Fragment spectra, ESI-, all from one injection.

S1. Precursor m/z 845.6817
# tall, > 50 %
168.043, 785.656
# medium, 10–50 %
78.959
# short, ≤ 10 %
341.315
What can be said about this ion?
Neutral losses: C2H4O2 to 785.656. C47H94N2O8P-; most likely C46H93N2O6P as [M+HCOO]-. No structure assigned. Likely class: Sphingolipids.

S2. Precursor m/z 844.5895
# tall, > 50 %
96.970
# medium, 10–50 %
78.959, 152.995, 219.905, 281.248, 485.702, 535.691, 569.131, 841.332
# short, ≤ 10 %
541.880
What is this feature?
Ion formula probably C49H83NO8P-.
Possible structures for C49H84NO8P [M-H]- (probability): 10% CCC=CCC=CCC=CCC=CCC=CCC=CCCCCCCC(=O)NCCOP(=O)(O)OCC(O)COC(=O)CCCCCCCC=CCCCCCCCC | 90% not listed

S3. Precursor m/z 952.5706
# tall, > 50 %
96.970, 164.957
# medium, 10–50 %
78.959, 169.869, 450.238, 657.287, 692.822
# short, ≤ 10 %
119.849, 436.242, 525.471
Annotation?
No annotation.

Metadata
Organism or sample type: Homo sapiens
Mass spectrometer: Thermo Q Exactive Orbitrap
Strain: LNCaP AI
Method: negative polarity, reversed-phase C18
Extract: butanol-methanol (1:1)
Material: LNCaP AI cells
Sample: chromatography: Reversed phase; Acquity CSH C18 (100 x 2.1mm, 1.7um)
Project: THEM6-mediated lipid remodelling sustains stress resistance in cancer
